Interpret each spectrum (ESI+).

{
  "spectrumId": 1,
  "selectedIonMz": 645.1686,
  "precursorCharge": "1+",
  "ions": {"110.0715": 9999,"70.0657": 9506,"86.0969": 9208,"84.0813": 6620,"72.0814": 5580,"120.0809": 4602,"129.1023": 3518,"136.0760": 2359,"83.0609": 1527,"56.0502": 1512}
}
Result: Small ions: 120.0809 C8H10N+, 110.0715 C5H8N3+, 86.0969 C5H12N+, 84.0813 C5H10N+, 83.0609 C4H7N2+, 72.0814 C4H10N+, 70.0657 C4H8N+, 56.0502 C3H6N+. Possible markers: 120.0809 (phenylalanine immonium), 110.0715 (histidine immonium), 86.0969 (leucine or isoleucine immonium). Formula: undetermined. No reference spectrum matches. RT = 145 s

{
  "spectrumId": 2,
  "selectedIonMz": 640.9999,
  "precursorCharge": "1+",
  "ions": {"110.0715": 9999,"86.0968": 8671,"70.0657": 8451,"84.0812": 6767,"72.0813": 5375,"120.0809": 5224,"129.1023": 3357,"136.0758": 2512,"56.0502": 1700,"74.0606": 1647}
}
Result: Small ions: 120.0809 C8H10N+, 110.0715 C5H8N3+, 86.0968 C5H12N+, 84.0812 C5H10N+, 74.0606 C3H8NO+, 72.0813 C4H10N+, 70.0657 C4H8N+, 56.0502 C3H6N+. Possible markers: 120.0809 (phenylalanine immonium), 110.0715 (histidine immonium), 86.0968 (leucine or isoleucine immonium). Formula: undetermined. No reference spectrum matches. RT = 145 s

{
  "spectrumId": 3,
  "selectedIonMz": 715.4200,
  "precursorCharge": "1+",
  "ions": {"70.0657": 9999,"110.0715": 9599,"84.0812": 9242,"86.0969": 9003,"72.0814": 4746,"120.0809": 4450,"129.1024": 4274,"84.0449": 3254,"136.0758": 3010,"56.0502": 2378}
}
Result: Small ions: 120.0809 C8H10N+, 110.0715 C5H8N3+, 86.0969 C5H12N+, 84.0812 C5H10N+, 84.0449 C4H6NO+, 72.0814 C4H10N+, 70.0657 C4H8N+, 56.0502 C3H6N+. Possible markers: 120.0809 (phenylalanine immonium), 110.0715 (histidine immonium), 86.0969 (leucine or isoleucine immonium). Formula: undetermined. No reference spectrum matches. RT = 146 s

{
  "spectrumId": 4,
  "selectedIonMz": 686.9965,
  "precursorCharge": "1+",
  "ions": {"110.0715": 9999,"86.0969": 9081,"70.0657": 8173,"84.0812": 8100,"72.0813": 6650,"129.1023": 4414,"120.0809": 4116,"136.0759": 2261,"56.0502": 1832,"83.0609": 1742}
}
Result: Small ions: 120.0809 C8H10N+, 110.0715 C5H8N3+, 86.0969 C5H12N+, 84.0812 C5H10N+, 83.0609 C4H7N2+, 72.0813 C4H10N+, 70.0657 C4H8N+, 56.0502 C3H6N+. Possible markers: 120.0809 (phenylalanine immonium), 110.0715 (histidine immonium), 86.0969 (leucine or isoleucine immonium). Formula: undetermined. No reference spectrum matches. RT = 148 s

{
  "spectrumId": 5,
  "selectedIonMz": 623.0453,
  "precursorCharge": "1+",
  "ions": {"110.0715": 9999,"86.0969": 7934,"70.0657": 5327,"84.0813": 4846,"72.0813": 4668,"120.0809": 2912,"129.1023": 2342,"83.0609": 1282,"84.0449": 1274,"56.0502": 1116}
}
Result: Small ions: 120.0809 C8H10N+, 110.0715 C5H8N3+, 86.0969 C5H12N+, 84.0813 C5H10N+, 84.0449 C4H6NO+, 83.0609 C4H7N2+, 72.0813 C4H10N+, 70.0657 C4H8N+, 56.0502 C3H6N+. Possible markers: 120.0809 (phenylalanine immonium), 110.0715 (histidine immonium), 84.0813 (lysine or pipecolate immonium). Formula: undetermined. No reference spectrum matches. RT = 148 s

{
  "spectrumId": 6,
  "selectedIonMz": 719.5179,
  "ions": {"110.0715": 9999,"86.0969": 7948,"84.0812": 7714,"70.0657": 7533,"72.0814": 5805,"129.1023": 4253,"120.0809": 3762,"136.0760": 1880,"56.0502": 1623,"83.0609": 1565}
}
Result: Small ions: 120.0809 C8H10N+, 110.0715 C5H8N3+, 86.0969 C5H12N+, 84.0812 C5H10N+, 83.0609 C4H7N2+, 72.0814 C4H10N+, 70.0657 C4H8N+, 56.0502 C3H6N+. Possible markers: 120.0809 (phenylalanine immonium), 110.0715 (histidine immonium), 86.0969 (leucine or isoleucine immonium). Formula: undetermined. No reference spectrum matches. RT = 148 s

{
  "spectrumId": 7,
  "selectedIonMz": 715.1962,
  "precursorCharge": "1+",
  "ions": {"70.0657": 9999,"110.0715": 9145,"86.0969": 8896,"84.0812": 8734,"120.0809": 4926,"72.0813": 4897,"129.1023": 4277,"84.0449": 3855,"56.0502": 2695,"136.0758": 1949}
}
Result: Small ions: 120.0809 C8H10N+, 110.0715 C5H8N3+, 86.0969 C5H12N+, 84.0812 C5H10N+, 84.0449 C4H6NO+, 72.0813 C4H10N+, 70.0657 C4H8N+, 56.0502 C3H6N+. Possible markers: 120.0809 (phenylalanine immonium), 110.0715 (histidine immonium), 86.0969 (leucine or isoleucine immonium). Formula: undetermined. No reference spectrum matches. RT = 148 s

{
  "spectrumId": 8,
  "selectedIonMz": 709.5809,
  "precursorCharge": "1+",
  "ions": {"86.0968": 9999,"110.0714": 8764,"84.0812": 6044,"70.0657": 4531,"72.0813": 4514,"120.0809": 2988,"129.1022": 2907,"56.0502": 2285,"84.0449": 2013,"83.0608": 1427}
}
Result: Small ions: 120.0809 C8H10N+, 110.0714 C5H8N3+, 86.0968 C5H12N+, 84.0812 C5H10N+, 84.0449 C4H6NO+, 83.0608 C4H7N2+, 72.0813 C4H10N+, 70.0657 C4H8N+, 56.0502 C3H6N+. Possible markers: 120.0809 (phenylalanine immonium), 110.0714 (histidine immonium), 86.0968 (leucine or isoleucine immonium). Formula: undetermined. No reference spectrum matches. RT = 148 s

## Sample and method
Organism or sample type: Golden Syrian hamster
Acquired on: Q Exactive Plus
Sample metadata: material: spleen; treatment: no antibiotics; health: infected with Leishmania donovani; method: C8 column, positive mode, Q Exactive Plus
Project: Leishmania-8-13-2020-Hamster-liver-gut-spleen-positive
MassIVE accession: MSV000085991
